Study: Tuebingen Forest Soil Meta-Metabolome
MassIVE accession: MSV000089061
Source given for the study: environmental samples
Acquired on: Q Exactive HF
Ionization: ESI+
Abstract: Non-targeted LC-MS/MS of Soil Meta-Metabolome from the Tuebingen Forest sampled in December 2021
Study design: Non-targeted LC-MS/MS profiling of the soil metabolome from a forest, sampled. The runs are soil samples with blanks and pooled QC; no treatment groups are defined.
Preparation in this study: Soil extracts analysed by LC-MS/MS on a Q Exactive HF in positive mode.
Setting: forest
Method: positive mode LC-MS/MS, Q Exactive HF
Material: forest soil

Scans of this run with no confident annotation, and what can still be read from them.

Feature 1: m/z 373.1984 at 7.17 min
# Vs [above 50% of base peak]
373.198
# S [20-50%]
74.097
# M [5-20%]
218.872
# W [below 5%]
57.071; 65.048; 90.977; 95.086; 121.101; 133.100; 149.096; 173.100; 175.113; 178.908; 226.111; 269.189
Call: The ion is C20H30NaO5+. This scan alone may not settle the call.

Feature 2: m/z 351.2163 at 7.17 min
# Vs [above 50% of base peak]
81.070 [C6H9+]; 151.075 [C9H11O2+]; 177.091 [C11H13O2+ (C9H18O3 lost)]; 191.106 [C12H15O2+ (C8H16O3 lost)]; 205.086 [C12H13O3+ (C8H18O2 lost)]; 315.195; 333.205
# S [20-50%]
67.055 [C5H7+]; 189.091 [C12H13O2+ (C8H18O3 lost)]; 193.086 [C11H13O3+ (C9H18O2 lost)]; 217.122 [C14H17O2+ (C6H14O3 lost)]; 271.205 [C19H27O+ (CH4O4 lost)]; 334.209
# M [5-20%]
74.097; 95.086 [C7H11+]; 107.086 [C8H11+]; 109.101 [C8H13+]; 121.101 [C9H13+]; 123.117 [C9H15+]; 125.096 [C8H13O+]; 133.101 [C10H13+]; 149.096 [C10H13O+]; 151.111 [C10H15O+]; 167.107 [C10H15O2+ (C10H16O3 lost)]; 191.071 [C11H11O3+ (C9H20O2 lost)]; 195.065 [C10H11O4+ (C10H20O lost)]; 203.106 [C13H15O2+ (C7H16O3 lost)]; 205.119; 206.090; 217.086; 219.102 [C13H15O3+ (C7H16O2 lost)]; 253.195 [C19H25+ (CH6O5 lost)]; 272.209; 287.201 [C19H27O2+ (CH2O2 + H2O lost)]; 297.184; 316.199
Call: C20H31O5+; most likely C20H30O5 as [M+H]+. No structure assigned. Confidence 0.96.
Possible structures for C20H30O5 [M+H]+ (probability): COc1cc2c(c(OC)c1)C(=O)OC(C)CCCC(O)CCCCC2 (0.14) | COc1cc2c(c(OC)c1)C(=O)OC(CCCCCCCC(C)O)C2 (in silico) (0.07) | Cc1c(O)c(C)c2c(c1O)C(=O)OC(CCCCCCCC(C)O)C2 (in silico) (0.03) | other (0.76)

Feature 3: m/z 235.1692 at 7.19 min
# Vs [above 50% of base peak]
235.169 [precursor]
# S [20-50%]
57.034 [C3H5O+ (C12H18O lost)]; 57.071 [C4H9+ (C11H14O2 lost)]; 121.101 [C9H13+ (C6H10O2 lost)]; 179.143 [C12H19O+ (C3H4O lost)]
# M [5-20%]
69.070 [C5H9+ (C10H14O2 lost)]; 81.070 [C6H9+ (C9H14O2 lost)]; 93.070 [C7H9+ (C8H14O2 lost)]; 95.086 [C7H11+ (C8H12O2 lost)]; 107.086 [C8H11+ (C7H12O2 lost)]; 109.101 [C8H13+ (C7H10O2 lost)]; 119.085 [C9H11+ (C6H12O2 lost)]; 131.086 [C10H11+ (C5H12O2 lost)]; 133.101 [C10H13+ (C5H10O2 lost)]; 135.081 [C9H11O+ (C6H12O lost)]; 135.117 [C10H15+ (C5H8O2 lost)]; 147.117 [C11H15+ (C4H8O2 lost)]; 149.096 [C10H13O+ (C5H10O lost)]; 151.075 [C9H11O2+ (C6H12 lost)]; 161.058; 161.132 [C12H17+ (C3H6O2 lost)]; 163.111; 178.159; 179.070; 179.105; 180.147; 213.013; 217.158
# W [below 5%]
71.049 [C4H7O+ (C11H16O lost)]; 105.070 [C8H9+ (C7H14O2 lost)]; 151.147; 219.106
Call: C15H23O2+; most likely C15H22O2 as [M+H]+. No structure assigned. Confidence 0.87.

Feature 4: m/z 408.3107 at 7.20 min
# Vs [above 50% of base peak]
74.097
# M [5-20%]
57.071 [C4H9+]; 90.977; 218.803
# W [below 5%]
62.982; 75.100; 96.973; 107.086; 160.164; 303.342; 371.774
Call: The ion is C24H42NO4+. This scan alone may not settle the call. Confidence 0.98.

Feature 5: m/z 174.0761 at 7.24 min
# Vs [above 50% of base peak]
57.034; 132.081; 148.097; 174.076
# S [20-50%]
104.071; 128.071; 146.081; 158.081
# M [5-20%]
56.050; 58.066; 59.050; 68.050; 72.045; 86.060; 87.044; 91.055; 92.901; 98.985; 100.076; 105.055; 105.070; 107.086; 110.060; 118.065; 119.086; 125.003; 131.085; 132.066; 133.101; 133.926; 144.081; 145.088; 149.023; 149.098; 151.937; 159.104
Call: The ion is C7H12NO4+.

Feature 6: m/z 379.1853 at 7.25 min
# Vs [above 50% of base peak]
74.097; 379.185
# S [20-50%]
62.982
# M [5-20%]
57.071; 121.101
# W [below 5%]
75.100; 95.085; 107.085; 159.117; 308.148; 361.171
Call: Small ions: 121.101 C9H13+, 107.085 C8H11+, 95.085 C7H11+, 74.097 C4H12N+. No formula scored well. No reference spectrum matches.

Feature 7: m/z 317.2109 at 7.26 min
# Vs [above 50% of base peak]
243.174; 317.211 [precursor]
# S [20-50%]
69.070 [C5H9+]; 95.086 [C7H11+]; 107.086 [C8H11+]; 109.101 [C8H13+]; 121.101 [C9H13+ (C11H16O3 lost)]; 123.117 [C9H15+ (C11H14O3 lost)]; 135.117 [C10H15+ (C10H14O3 lost)]; 145.101 [C11H13+ (C9H16O3 lost)]; 147.080 [C10H11O+ (C10H18O2 lost)]; 149.060 [C9H9O2+ (C11H20O lost)]; 197.133 [C15H17+ (C5H12O3 lost)]; 243.210; 253.194; 271.205 [C19H27O+ (CH2O2 lost)]; 299.200 [C20H27O2+ (H2O lost)]
# M [5-20%]
81.070 [C6H9+]; 105.070 [C8H9+]; 111.117 [C8H15+]; 119.086 [C9H11+ (C11H18O3 lost)]; 133.101 [C10H13+ (C10H16O3 lost)]; 147.117 [C11H15+ (C9H14O3 lost)]; 149.096 [C10H13O+ (C10H16O2 lost)]; 159.080 [C11H11O+ (C9H18O2 lost)]; 159.117 [C12H15+ (C8H14O3 lost)]; 173.096 [C12H13O+ (C8H16O2 lost)]; 173.132 [C13H17+ (C7H12O3 lost)]; 187.148 [C14H19+ (C6H10O3 lost)]; 199.147; 201.164 [C15H21+ (C5H8O3 lost)]; 211.147; 215.143 [C15H19O+ (C5H10O2 lost)]; 225.164 [C17H21+ (C3H8O3 lost)]; 244.177; 289.215
Call: The ion is C20H29O3+. Confidence 1.00.

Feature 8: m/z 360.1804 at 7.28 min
# Vs [above 50% of base peak]
74.097 [C4H12N+]
# S [20-50%]
218.251
# M [5-20%]
57.070 [C4H9+]; 80.948; 90.977; 95.085 [C7H11+]; 107.086 [C8H11+]; 109.101 [C8H13+]; 119.085 [C9H11+]; 231.174 [C16H23O+ (C4H3NO4 lost)]; 318.179
# W [below 5%]
81.071; 93.070 [C7H9+]; 132.158; 133.101 [C10H13+]; 149.059 [C9H9O2+]; 174.950; 303.193; 303.331
Call: Best ion formula, uncertain: C20H26NO5+. Confidence 0.70.
Possible structures for C20H25NO5 [M+H]+ (probability): CCN(CC)Cc1c(O)ccc(C(=O)COc2cccc(OC)c2)c1O (0.34) | other (0.66)

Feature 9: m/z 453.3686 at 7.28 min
# Vs [above 50% of base peak]
74.097 [C4H12N+]
# M [5-20%]
57.071 [C4H9+]; 127.112 [C8H15O+]; 155.106 [C9H15O2+]; 173.132 [C13H17+]; 209.153 [C13H21O2+]; 218.925; 277.215; 295.228 [C18H31O3+ (C8H18N2O lost)]
# W [below 5%]
71.049; 75.100; 89.060; 95.086 [C7H11+]; 107.086; 121.101; 133.086; 191.143 [C13H19O+]; 201.163; 239.150; 259.204
Call: Best ion formula, uncertain: C26H49N2O4+. Another ion of the same compound would help confirm this. Confidence 0.68.

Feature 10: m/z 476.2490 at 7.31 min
# Vs [above 50% of base peak]
73.065 [C4H9O+]
# S [20-50%]
74.097 [C4H12N+]; 76.040 [C2H6NO2+]; 145.122 [C8H17O2+]; 176.092 [C7H14NO4+]
# M [5-20%]
55.055 [C4H7+]; 74.069; 83.050 [C5H7O+]; 201.111; 220.026
# W [below 5%]
57.071; 80.948; 89.060; 114.092; 146.126; 158.081 [C7H12NO3+]; 177.095; 276.145
Call: Best ion formula, uncertain: C22H38NO10+. Confidence 0.51.

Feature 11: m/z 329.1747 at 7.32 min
# Vs [above 50% of base peak]
98.985
# S [20-50%]
74.097; 147.081 [C10H11O+ (C10H14O3 lost)]; 187.112 [C13H15O+ (C7H10O3 lost)]; 241.122 [C16H17O2+ (C4H8O2 lost)]; 269.189; 283.168
# M [5-20%]
69.070 [C5H9+]; 81.070 [C6H9+]; 93.070 [C7H9+]; 95.086 [C7H11+]; 107.086 [C8H11+]; 109.101 [C8H13+]; 119.086 [C9H11+]; 121.101 [C9H13+]; 133.101 [C10H13+ (C10H12O4 lost)]; 147.116; 161.095; 163.075 [C10H11O2+ (C10H14O2 lost)]; 169.100; 175.111 [C12H15O+ (C8H10O3 lost)]; 187.075 [C12H11O2+ (C8H14O2 lost)]; 203.106 [C13H15O2+ (C7H10O2 lost)]; 211.112 [C15H15O+ (C5H10O3 lost)]; 213.128 [C15H17O+ (C5H8O3 lost)]; 227.105; 242.124; 251.179; 254.166 [C18H22O+•]; 255.171; 256.144; 267.173; 269.117; 270.192; 301.180 [C19H25O3+ (CO lost)]; 329.170
Call: The ion is C20H25O4+. Confidence 0.93.

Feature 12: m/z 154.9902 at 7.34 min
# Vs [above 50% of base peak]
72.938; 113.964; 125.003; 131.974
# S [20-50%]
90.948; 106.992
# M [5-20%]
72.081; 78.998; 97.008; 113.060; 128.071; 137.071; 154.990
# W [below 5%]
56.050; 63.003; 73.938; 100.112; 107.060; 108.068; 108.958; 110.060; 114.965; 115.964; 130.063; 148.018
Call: Probably not a sample metabolite as such: iron adduct ion, FeC4H7N2O+. Confidence 0.90.

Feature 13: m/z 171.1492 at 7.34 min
# Vs [above 50% of base peak]
57.034 [C3H5O+ (C6H14N2 lost)]; 72.045 [C3H6NO+ (C6H13N lost)]; 89.071 [C3H9N2O+ (C6H10 lost)]; 171.149 [precursor]
# S [20-50%]
83.086 [C6H11+ (C3H8N2O lost)]; 132.081; 146.081; 149.940; 150.014
# M [5-20%]
55.055 [C4H7+ (C5H12N2O lost)]; 86.060 [C4H8NO+ (C5H11N lost)]; 87.044; 88.953; 89.940; 90.904; 97.008; 100.112 [C6H14N+ (C3H5NO lost)]; 118.065; 122.019; 128.071; 130.967; 131.086; 131.930; 132.066; 145.088; 145.101; 148.019; 148.977; 159.104
# W [below 5%]
56.050; 57.071 [C4H9+ (C5H10N2O lost)]; 105.034; 105.055; 111.044; 132.004; 143.085
Call: C9H19N2O+; most likely C9H18N2O as [M+H]+. No structure assigned. Confidence 0.71.

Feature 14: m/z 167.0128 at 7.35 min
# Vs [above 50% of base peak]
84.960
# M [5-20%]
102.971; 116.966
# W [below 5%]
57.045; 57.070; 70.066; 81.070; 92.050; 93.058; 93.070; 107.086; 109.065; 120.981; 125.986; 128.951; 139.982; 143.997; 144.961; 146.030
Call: Reads as inorganic or metal-containing ion. Confidence 0.80.

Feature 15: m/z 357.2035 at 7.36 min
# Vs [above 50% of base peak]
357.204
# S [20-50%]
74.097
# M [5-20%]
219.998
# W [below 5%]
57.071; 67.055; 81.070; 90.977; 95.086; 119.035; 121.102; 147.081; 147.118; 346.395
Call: Best ion formula, uncertain: C20H30NaO4+. This scan alone may not settle the call.

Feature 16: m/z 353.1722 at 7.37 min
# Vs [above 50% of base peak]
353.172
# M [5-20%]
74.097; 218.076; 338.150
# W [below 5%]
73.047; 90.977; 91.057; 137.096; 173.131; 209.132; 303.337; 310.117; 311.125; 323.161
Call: Losses from the precursor: C3H6 to 311.125. Small ions: 137.096 C9H13O+, 74.097 C4H12N+. No formula scored well. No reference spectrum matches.
